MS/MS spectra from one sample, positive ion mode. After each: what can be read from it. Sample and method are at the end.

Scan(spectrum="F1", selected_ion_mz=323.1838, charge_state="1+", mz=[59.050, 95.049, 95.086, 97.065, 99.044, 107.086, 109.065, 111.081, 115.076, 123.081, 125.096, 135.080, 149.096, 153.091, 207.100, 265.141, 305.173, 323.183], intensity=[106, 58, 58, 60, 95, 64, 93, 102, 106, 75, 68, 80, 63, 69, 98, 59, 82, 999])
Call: Ion formula C18H27O5+; adduct and structure open. A better scan would help confirm this. Retention time: 144 s.
Peak formulas, by exact mass: 59.050 = C3H7O+; 95.049 = C6H7O+; 95.086 = C7H11+; 97.065 = C6H9O+; 99.044 = C5H7O2+; 107.086 = C8H11+; 109.065 = C7H9O+; 111.081 = C7H11O+; 115.076 = C6H11O2+; 125.096 = C8H13O+; 135.080 = C9H11O+; 149.096 = C10H13O+; 153.091 = C9H13O2+; 207.100 = C12H15O3+; 305.173 = C18H25O4+ (loss of H2O); 323.183 = C18H27O5+ precursor

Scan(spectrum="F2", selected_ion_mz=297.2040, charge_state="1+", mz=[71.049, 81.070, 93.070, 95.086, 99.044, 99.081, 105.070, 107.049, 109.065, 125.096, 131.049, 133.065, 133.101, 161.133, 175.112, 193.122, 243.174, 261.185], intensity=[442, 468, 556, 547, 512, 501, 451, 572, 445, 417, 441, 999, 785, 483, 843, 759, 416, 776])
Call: Likely formula C17H28O4 ([M+H]+, ion C17H29O4+). Retention time: 143 s.
Peak formulas, by exact mass: 71.049 = C4H7O+; 81.070 = C6H9+; 93.070 = C7H9+; 95.086 = C7H11+; 99.044 = C5H7O2+; 99.081 = C6H11O+; 105.070 = C8H9+; 107.049 = C7H7O+; 109.065 = C7H9O+; 125.096 = C8H13O+; 131.049 = C9H7O+; 133.065 = C9H9O+; 133.101 = C10H13+; 161.133 = C12H17+; 193.122 = C12H17O2+; 243.174 = C17H23O+ (loss of 3 H2O); 261.185 = C17H25O2+ (loss of 2 H2O)
Possible structures for C17H28O4 [M+H]+ (probability): 0.11 Albocycline K3, CC1=CC=CC(C)(O)CCC(=O)OC(C)C(C)CCC1O; 0.07 2,3-dihydrocineromycin B, CC1=CCCC(C)C(C)OC(=O)CCC(C)(O)C=CC1O; 0.82 none of these

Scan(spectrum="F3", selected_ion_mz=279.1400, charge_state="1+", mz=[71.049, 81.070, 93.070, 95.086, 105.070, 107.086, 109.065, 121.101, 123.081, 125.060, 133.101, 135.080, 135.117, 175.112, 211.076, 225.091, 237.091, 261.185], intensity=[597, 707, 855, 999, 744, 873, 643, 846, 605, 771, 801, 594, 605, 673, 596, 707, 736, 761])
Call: Ion formula C19H19O2+; adduct and structure open. A better scan would help confirm this. Retention time: 142 s.
Peak formulas, by exact mass: 71.049 = C4H7O+; 81.070 = C6H9+; 93.070 = C7H9+; 95.086 = C7H11+; 105.070 = C8H9+; 107.086 = C8H11+; 109.065 = C7H9O+; 121.101 = C9H13+; 125.060 = C7H9O2+; 133.101 = C10H13+; 135.080 = C9H11O+; 175.112 = C12H15O+; 211.076 = C14H11O2+ (loss of C5H8); 225.091 = C15H13O2+ (loss of C4H6); 237.091 = C16H13O2+ (loss of C3H6)

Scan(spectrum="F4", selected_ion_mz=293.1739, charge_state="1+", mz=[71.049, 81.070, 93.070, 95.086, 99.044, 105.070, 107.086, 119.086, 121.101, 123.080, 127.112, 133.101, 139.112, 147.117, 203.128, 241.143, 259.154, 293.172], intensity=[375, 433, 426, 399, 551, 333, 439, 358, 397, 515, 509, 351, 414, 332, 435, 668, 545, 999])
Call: Ion formula C17H25O4+; adduct and structure open. A better scan would help confirm this. Retention time: 143 s.
Peak formulas, by exact mass: 71.049 = C4H7O+; 81.070 = C6H9+; 93.070 = C7H9+; 95.086 = C7H11+; 99.044 = C5H7O2+; 105.070 = C8H9+; 107.086 = C8H11+; 119.086 = C9H11+; 121.101 = C9H13+; 127.112 = C8H15O+; 133.101 = C10H13+; 139.112 = C9H15O+; 147.117 = C11H15+; 203.128 = C10H19O4+ (loss of C7H6); 241.143 = C13H21O4+ (loss of C4H4); 293.172 = C17H25O4+ precursor

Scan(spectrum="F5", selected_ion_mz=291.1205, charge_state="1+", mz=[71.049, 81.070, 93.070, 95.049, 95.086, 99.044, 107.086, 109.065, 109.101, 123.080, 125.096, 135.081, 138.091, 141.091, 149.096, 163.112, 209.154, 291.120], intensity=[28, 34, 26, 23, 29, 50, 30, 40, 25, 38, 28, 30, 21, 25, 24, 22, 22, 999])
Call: Likely formula C14H20O5 ([M+Na]+, ion C14H20NaO5+). A better scan would help confirm this. Retention time: 136 s.
Peak formulas, by exact mass: 71.049 = C4H7O+; 81.070 = C6H9+; 93.070 = C7H9+; 95.049 = C6H7O+; 95.086 = C7H11+; 99.044 = C5H7O2+; 107.086 = C8H11+; 109.065 = C7H9O+; 109.101 = C8H13+; 125.096 = C8H13O+; 135.081 = C9H11O+; 141.091 = C8H13O2+; 149.096 = C10H13O+; 163.112 = C11H15O+; 291.120 = C14H20NaO5+ precursor

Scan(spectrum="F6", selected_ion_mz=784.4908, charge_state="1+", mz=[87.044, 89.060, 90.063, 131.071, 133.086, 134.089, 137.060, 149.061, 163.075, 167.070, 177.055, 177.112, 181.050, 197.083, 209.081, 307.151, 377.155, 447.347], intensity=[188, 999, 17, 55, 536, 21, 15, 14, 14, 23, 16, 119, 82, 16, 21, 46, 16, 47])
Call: [M+NH4]+ of C34H70O18, probably HO-PEG17-OH, OCCOCCOCCOCCOCCOCCOCCOCCOCCOCCOCCOCCOCCOCCOCCOCCOCCO. Retention time: 136 s.
Peak formulas, by exact mass: 87.044 = C4H7O2+; 89.060 = C4H9O2+ (*CCOCCO); 131.071 = C6H11O3+; 133.086 = C6H13O3+ (*CCOCCOCCO); 177.112 = C8H17O4+ (*CCOCCOCCOCCO); 181.050 = C9H9O4+; 307.151 = C24H19+
Possible structures for C34H70O18 [M+NH4]+ (probability): 0.86 HO-PEG17-OH, OCCOCCOCCOCCOCCOCCOCCOCCOCCOCCOCCOCCOCCOCCOCCOCCOCCO; 0.14 none of these

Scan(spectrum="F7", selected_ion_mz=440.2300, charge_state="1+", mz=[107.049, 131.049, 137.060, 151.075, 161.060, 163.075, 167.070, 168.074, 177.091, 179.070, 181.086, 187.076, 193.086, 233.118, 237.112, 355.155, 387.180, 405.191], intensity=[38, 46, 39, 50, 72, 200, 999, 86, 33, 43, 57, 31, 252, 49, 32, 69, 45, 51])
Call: Tentatively 5,5'-Dimethoxysecoisolariciresinol, COc1cc(CC(CO)C(CO)Cc2cc(OC)c(O)c(OC)c2)cc(OC)c1O (C22H30O8, [M+NH4]+). Class: Dibenzylbutane lignans. Retention time: 135 s.
Peak formulas, by exact mass: 131.049 = C9H7O+; 151.075 = C9H11O2+; 161.060 = C10H9O2+; 163.075 = C10H11O2+; 167.070 = C9H11O3+; 179.070 = C10H11O3+; 181.086 = C10H13O3+; 193.086 = C11H13O3+; 233.118 = C14H17O3+; 355.155 = C21H23O5+ (loss of CH11NO3); 387.180 = C22H27O6+ (loss of 2 H2O + NH3); 405.191 = C22H29O7+ (loss of H2O + NH3)
Possible structures for C22H30O8 [M+NH4]+ (probability): 0.53 5,5'-Dimethoxysecoisolariciresinol, COc1cc(CC(CO)C(CO)Cc2cc(OC)c(O)c(OC)c2)cc(OC)c1O; 0.47 none of these

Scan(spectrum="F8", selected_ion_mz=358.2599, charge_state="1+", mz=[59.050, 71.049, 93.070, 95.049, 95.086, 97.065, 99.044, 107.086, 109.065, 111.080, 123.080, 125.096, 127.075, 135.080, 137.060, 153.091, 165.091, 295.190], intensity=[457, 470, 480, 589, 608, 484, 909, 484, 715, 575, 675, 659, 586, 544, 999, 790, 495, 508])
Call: Ion formula probably C19H36NO5+. A better scan would help confirm this. Retention time: 140 s.
Peak formulas, by exact mass: 59.050 = C3H7O+; 71.049 = C4H7O+; 93.070 = C7H9+; 95.049 = C6H7O+; 95.086 = C7H11+; 97.065 = C6H9O+; 99.044 = C5H7O2+; 107.086 = C8H11+; 109.065 = C7H9O+; 111.080 = C7H11O+; 125.096 = C8H13O+; 127.075 = C7H11O2+; 135.080 = C9H11O+; 137.060 = C8H9O2+; 153.091 = C9H13O2+; 165.091 = C10H13O2+; 295.190 = C17H27O4+ (loss of C2H9NO)

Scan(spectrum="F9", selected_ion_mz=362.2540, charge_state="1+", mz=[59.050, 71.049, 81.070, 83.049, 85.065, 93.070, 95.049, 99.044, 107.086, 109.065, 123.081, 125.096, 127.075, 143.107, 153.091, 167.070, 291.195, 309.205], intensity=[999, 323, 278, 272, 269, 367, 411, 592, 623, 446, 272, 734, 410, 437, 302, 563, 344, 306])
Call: Likely formula C18H32O6 ([M+NH4]+, ion C18H36NO6+). A better scan would help confirm this. Retention time: 146 s.
Peak formulas, by exact mass: 59.050 = C3H7O+; 71.049 = C4H7O+; 81.070 = C6H9+; 83.049 = C5H7O+; 85.065 = C5H9O+; 93.070 = C7H9+; 95.049 = C6H7O+; 99.044 = C5H7O2+; 107.086 = C8H11+; 109.065 = C7H9O+; 125.096 = C8H13O+; 127.075 = C7H11O2+; 143.107 = C8H15O2+; 153.091 = C9H13O2+; 167.070 = C9H11O3+; 291.195 = C18H27O3+ (loss of H9NO3); 309.205 = C18H29O4+ (loss of 2 H2O + NH3)

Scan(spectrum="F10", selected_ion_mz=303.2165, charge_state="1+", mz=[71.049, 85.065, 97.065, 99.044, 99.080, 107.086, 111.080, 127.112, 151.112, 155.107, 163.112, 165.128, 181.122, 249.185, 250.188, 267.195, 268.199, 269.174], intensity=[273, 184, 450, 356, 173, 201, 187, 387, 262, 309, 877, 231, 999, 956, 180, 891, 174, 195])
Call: Likely formula C16H30O5 ([M+H]+, ion C16H31O5+). Retention time: 141 s.
Peak formulas, by exact mass: 71.049 = C4H7O+; 85.065 = C5H9O+; 97.065 = C6H9O+; 99.044 = C5H7O2+; 99.080 = C6H11O+; 107.086 = C8H11+; 111.080 = C7H11O+; 127.112 = C8H15O+; 151.112 = C10H15O+; 155.107 = C9H15O2+; 163.112 = C11H15O+; 165.128 = C11H17O+; 249.185 = C16H25O2+ (loss of 3 H2O); 267.195 = C16H27O3+ (loss of 2 H2O); 269.174 = C15H25O4+ (loss of CH6O)

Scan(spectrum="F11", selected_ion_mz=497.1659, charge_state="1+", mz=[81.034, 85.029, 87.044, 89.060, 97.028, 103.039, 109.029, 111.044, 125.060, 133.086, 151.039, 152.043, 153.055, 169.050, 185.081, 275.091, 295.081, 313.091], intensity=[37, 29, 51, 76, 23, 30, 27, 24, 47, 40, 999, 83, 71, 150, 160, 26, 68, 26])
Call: Tentatively COc1cc(C(=O)OCC2OC(Oc3cc(OC)c(OC)c(OC)c3)C(O)C(O)C2O)ccc1O or a related isomer (C23H28O12, [M+H]+). Class: Tannins. Retention time: 142 s.
Peak formulas, by exact mass: 87.044 = C4H7O2+; 89.060 = C4H9O2+; 125.060 = C7H9O2+; 151.039 = C8H7O3+; 153.055 = C8H9O3+; 169.050 = C8H9O4+; 185.081 = C9H13O4+; 295.081 = C14H15O7+
Possible structures for C23H28O12 [M+H]+ (probability): 0.53 COc1cc(C(=O)OCC2OC(Oc3cc(OC)c(OC)c(OC)c3)C(O)C(O)C2O)ccc1O; 0.47 none of these

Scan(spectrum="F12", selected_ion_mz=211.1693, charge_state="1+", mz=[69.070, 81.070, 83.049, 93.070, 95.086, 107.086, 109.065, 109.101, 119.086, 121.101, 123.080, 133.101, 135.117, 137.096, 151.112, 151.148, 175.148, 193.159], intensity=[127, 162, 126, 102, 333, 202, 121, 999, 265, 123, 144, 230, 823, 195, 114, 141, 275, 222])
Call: Likely formula C13H22O2 ([M+H]+, ion C13H23O2+). Retention time: 134 s.
Peak formulas, by exact mass: 69.070 = C5H9+; 81.070 = C6H9+; 83.049 = C5H7O+; 93.070 = C7H9+; 95.086 = C7H11+; 107.086 = C8H11+; 109.065 = C7H9O+; 109.101 = C8H13+; 121.101 = C9H13+ (loss of C4H10O2); 133.101 = C10H13+ (loss of C3H10O2); 135.117 = C10H15+ (loss of C3H8O2); 137.096 = C9H13O+ (loss of C4H10O); 151.112 = C10H15O+ (loss of C3H8O); 151.148 = C11H19+ (loss of C2H4O2); 175.148 = C13H19+ (loss of 2 H2O); 193.159 = C13H21O+ (loss of H2O)

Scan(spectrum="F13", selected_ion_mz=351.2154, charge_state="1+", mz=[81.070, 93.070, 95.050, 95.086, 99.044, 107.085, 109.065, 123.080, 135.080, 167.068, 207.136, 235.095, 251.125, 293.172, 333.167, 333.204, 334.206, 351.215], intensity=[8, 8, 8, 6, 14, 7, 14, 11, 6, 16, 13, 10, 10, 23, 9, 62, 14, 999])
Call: Ion formula probably C18H32NaO5+. Retention time: 145 s.
Peak formulas, by exact mass: 81.070 = C6H9+; 93.070 = C7H9+; 95.050 = C6H7O+; 95.086 = C7H11+; 99.044 = C5H7O2+; 107.085 = C8H11+; 109.065 = C7H9O+; 135.080 = C9H11O+; 167.068 = C7H12NaO3+; 207.136 = C11H20NaO2+; 235.095 = C11H16NaO4+; 251.125 = C12H20NaO4+; 293.172 = C15H26NaO4+ (loss of C3H6O); 333.204 = C18H30NaO4+ (loss of H2O); 351.215 = C18H32NaO5+ precursor

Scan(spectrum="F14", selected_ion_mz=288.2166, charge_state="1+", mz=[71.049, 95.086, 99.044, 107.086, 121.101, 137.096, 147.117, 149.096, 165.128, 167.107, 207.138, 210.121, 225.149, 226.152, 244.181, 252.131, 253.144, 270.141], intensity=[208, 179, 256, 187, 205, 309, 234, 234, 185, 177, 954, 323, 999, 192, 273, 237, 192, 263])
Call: Likely formula C15H26O4 ([M+NH4]+, ion C15H30NO4+). Retention time: 137 s.
Peak formulas, by exact mass: 71.049 = C4H7O+; 95.086 = C7H11+; 99.044 = C5H7O2+; 107.086 = C8H11+; 121.101 = C9H13+; 137.096 = C9H13O+; 147.117 = C11H15+; 149.096 = C10H13O+; 207.138 = C13H19O2+ (loss of C2H11NO2); 225.149 = C13H21O3+ (loss of C2H9NO)

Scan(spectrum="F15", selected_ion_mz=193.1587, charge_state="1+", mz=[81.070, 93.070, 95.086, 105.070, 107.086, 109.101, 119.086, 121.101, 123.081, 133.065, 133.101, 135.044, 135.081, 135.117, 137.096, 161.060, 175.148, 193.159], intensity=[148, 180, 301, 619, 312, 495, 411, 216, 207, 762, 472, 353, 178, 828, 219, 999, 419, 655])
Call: Ion formula C13H21O+; adduct and structure open. Retention time: 135 s.
Peak formulas, by exact mass: 81.070 = C6H9+; 93.070 = C7H9+; 95.086 = C7H11+ (loss of C6H10O); 105.070 = C8H9+ (loss of C5H12O); 107.086 = C8H11+ (loss of C5H10O); 109.101 = C8H13+ (loss of C5H8O); 119.086 = C9H11+ (loss of C4H10O); 121.101 = C9H13+ (loss of C4H8O); 133.101 = C10H13+ (loss of C3H8O); 135.081 = C9H11O+ (loss of C4H10); 135.117 = C10H15+ (loss of C3H6O); 137.096 = C9H13O+ (loss of C4H8); 175.148 = C13H19+ (loss of H2O); 193.159 = C13H21O+ precursor

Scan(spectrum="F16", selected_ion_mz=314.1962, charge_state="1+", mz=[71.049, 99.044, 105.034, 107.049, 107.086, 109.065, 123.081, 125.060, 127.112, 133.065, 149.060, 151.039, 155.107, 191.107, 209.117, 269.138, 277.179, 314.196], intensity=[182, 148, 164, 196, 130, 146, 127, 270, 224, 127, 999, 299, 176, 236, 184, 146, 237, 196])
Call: Ion formula probably C16H28NO5+. Retention time: 136 s.
Peak formulas, by exact mass: 71.049 = C4H7O+; 99.044 = C5H7O2+; 105.034 = C7H5O+; 107.049 = C7H7O+; 107.086 = C8H11+; 109.065 = C7H9O+; 125.060 = C7H9O2+; 127.112 = C8H15O+; 133.065 = C9H9O+; 149.060 = C9H9O2+; 151.039 = C8H7O3+; 155.107 = C9H15O2+; 209.117 = C12H17O3+; 269.138 = C14H21O5+ (loss of C2H7N); 314.196 = C16H28NO5+ precursor

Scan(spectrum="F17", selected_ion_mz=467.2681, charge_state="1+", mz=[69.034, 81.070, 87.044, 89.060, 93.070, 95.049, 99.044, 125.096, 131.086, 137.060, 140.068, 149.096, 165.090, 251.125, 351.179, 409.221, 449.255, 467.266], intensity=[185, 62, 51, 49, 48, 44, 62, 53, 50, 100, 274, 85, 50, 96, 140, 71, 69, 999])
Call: Small ions: 131.086 C10H11+, 93.070 C7H9+, 89.060 C4H9O2+, 87.044 C4H7O2+, 81.070 C6H9+. Retention time: 147 s.

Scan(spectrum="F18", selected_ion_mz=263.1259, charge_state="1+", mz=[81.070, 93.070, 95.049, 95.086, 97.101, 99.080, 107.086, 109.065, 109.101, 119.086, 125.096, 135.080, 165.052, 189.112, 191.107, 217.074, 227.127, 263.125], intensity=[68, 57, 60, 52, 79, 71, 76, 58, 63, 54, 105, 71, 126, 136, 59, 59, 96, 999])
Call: Likely formula C13H20O4 ([M+Na]+, ion C13H20NaO4+). Retention time: 146 s.
Peak formulas, by exact mass: 81.070 = C6H9+; 93.070 = C7H9+; 95.049 = C6H7O+; 95.086 = C7H11+; 97.101 = C7H13+; 99.080 = C6H11O+; 107.086 = C8H11+; 109.065 = C7H9O+; 109.101 = C8H13+; 119.086 = C9H11+; 125.096 = C8H13O+; 135.080 = C9H11O+; 165.052 = C7H10NaO3+ (loss of C6H10O); 189.112 = C9H17O4+ (loss of C4H3Na); 191.107 = C12H15O2+ (loss of CH5NaO2); 263.125 = C13H20NaO4+ precursor

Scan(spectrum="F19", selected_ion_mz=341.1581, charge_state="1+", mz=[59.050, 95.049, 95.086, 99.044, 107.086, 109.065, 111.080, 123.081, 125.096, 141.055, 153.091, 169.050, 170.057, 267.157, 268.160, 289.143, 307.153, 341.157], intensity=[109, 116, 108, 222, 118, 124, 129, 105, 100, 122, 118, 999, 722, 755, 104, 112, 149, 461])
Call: Ion formula probably C15H26NaO7+. This ion alone may not settle the call. Retention time: 138 s.
Peak formulas, by exact mass: 59.050 = C3H7O+; 95.049 = C6H7O+; 95.086 = C7H11+; 99.044 = C5H7O2+; 107.086 = C8H11+; 109.065 = C7H9O+; 111.080 = C7H11O+; 125.096 = C8H13O+; 141.055 = C7H9O3+; 153.091 = C9H13O2+; 169.050 = C8H9O4+; 267.157 = C13H24NaO4+ (loss of C2H2O3); 341.157 = C15H26NaO7+ precursor

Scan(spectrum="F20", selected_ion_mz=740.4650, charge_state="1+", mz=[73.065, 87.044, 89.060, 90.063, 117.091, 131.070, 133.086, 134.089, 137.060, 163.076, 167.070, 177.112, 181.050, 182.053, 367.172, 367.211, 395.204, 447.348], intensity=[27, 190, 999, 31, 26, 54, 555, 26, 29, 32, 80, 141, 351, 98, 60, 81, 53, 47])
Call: [M+NH4]+ of C32H66O17, probably HO-PEG16-OH, OCCOCCOCCOCCOCCOCCOCCOCCOCCOCCOCCOCCOCCOCCOCCOCCO. Class: Organooxygen compounds. Retention time: 134 s.
Peak formulas, by exact mass: 87.044 = C4H7O2+; 89.060 = C4H9O2+ (*CCOCCO); 131.070 = C6H11O3+; 133.086 = C6H13O3+ (*CCOCCOCCO); 167.070 = C9H11O3+; 177.112 = C8H17O4+ (*CCOCCOCCOCCO); 181.050 = C9H9O4+; 367.211 = C20H31O6+
Possible structures for C32H66O17 [M+NH4]+ (probability): 0.81 HO-PEG16-OH, OCCOCCOCCOCCOCCOCCOCCOCCOCCOCCOCCOCCOCCOCCOCCOCCO; 0.19 none of these

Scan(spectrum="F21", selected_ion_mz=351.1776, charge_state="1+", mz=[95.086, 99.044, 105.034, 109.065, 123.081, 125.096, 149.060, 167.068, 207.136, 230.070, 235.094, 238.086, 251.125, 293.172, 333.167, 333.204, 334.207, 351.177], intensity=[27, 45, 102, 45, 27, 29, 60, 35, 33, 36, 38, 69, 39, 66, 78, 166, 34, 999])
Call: Likely formula C17H28O6 ([M+Na]+, ion C17H28NaO6+). Retention time: 143 s.
Peak formulas, by exact mass: 95.086 = C7H11+; 99.044 = C5H7O2+; 105.034 = C7H5O+; 109.065 = C7H9O+; 125.096 = C8H13O+; 149.060 = C9H9O2+; 167.068 = C7H12NaO3+; 207.136 = C11H20NaO2+; 235.094 = C11H16NaO4+; 251.125 = C12H20NaO4+; 293.172 = C15H26NaO4+ (loss of C2H2O2); 333.167 = C17H26NaO5+ (loss of H2O); 351.177 = C17H28NaO6+ precursor

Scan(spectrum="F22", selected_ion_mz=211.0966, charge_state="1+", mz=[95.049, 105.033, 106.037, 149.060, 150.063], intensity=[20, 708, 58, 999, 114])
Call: Tentatively 2-(2-Hydroxyethoxy)ethyl benzoate, O=C(OCCOCCO)c1ccccc1 or a related isomer (C11H14O4, [M+H]+). Retention time: 142 s.
Peak formulas, by exact mass: 105.033 = C7H5O+; 149.060 = C9H9O2+ (loss of C2H6O2)
Possible structures for C11H14O4 [M+H]+ (probability): 0.44 2-(2-Hydroxyethoxy)ethyl benzoate, O=C(OCCOCCO)c1ccccc1; 0.56 none of these

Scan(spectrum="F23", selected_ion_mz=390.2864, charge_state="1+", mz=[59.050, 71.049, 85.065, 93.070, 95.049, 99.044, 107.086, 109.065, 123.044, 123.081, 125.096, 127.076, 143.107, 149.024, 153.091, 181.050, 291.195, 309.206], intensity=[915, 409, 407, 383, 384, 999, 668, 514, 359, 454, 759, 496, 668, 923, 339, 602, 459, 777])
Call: Ion formula C20H40NO6+; adduct and structure open. A better scan would help confirm this. Retention time: 147 s.
Peak formulas, by exact mass: 59.050 = C3H7O+; 71.049 = C4H7O+; 85.065 = C5H9O+; 93.070 = C7H9+; 95.049 = C6H7O+; 99.044 = C5H7O2+; 107.086 = C8H11+; 109.065 = C7H9O+; 123.044 = C7H7O2+; 125.096 = C8H13O+; 127.076 = C7H11O2+; 143.107 = C8H15O2+; 149.024 = C8H5O3+; 153.091 = C9H13O2+; 181.050 = C9H9O4+; 291.195 = C18H27O3+ (loss of C2H13NO3); 309.206 = C18H29O4+ (loss of C2H11NO2)

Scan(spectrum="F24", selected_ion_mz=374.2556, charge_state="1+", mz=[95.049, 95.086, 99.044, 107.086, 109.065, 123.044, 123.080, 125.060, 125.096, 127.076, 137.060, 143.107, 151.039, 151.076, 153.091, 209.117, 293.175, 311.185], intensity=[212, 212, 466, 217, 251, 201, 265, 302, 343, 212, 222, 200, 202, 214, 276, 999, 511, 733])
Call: Likely formula C19H32O6 ([M+NH4]+, ion C19H36NO6+). Retention time: 140 s.
Peak formulas, by exact mass: 95.049 = C6H7O+; 95.086 = C7H11+; 99.044 = C5H7O2+; 107.086 = C8H11+; 109.065 = C7H9O+; 123.044 = C7H7O2+; 125.060 = C7H9O2+; 125.096 = C8H13O+; 127.076 = C7H11O2+; 137.060 = C8H9O2+; 143.107 = C8H15O2+; 151.039 = C8H7O3+; 151.076 = C9H11O2+; 153.091 = C9H13O2+; 293.175 = C17H25O4+ (loss of C2H11NO2); 311.185 = C17H27O5+ (loss of C2H9NO)

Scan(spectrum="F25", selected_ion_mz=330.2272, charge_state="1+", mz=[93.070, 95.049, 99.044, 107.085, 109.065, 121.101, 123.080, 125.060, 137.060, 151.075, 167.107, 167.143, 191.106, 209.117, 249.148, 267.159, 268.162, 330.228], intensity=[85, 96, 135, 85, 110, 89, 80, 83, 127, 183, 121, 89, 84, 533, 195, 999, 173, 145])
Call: Likely formula C17H28O5 ([M+NH4]+, ion C17H32NO5+). Retention time: 134 s.
Peak formulas, by exact mass: 93.070 = C7H9+; 95.049 = C6H7O+; 99.044 = C5H7O2+; 107.085 = C8H11+; 109.065 = C7H9O+; 121.101 = C9H13+; 125.060 = C7H9O2+; 137.060 = C8H9O2+; 151.075 = C9H11O2+; 167.107 = C10H15O2+; 167.143 = C11H19O+; 249.148 = C15H21O3+ (loss of C2H11NO2); 267.159 = C15H23O4+ (loss of C2H9NO); 330.228 = C17H32NO5+ precursor
Possible structures for C17H28O5 [M+NH4]+ (probability): 0.23 Arteether, CCOC1OC2OC3(C)CCC4C(C)CCC(C1C)C24OO3; 0.77 none of these

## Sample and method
Species: Homo sapiens
Instrument: Q Exactive
Material: oral cavity swab
Time: day 3
Method: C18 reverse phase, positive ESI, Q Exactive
Extract: ethanol-water (9:1)
MassIVE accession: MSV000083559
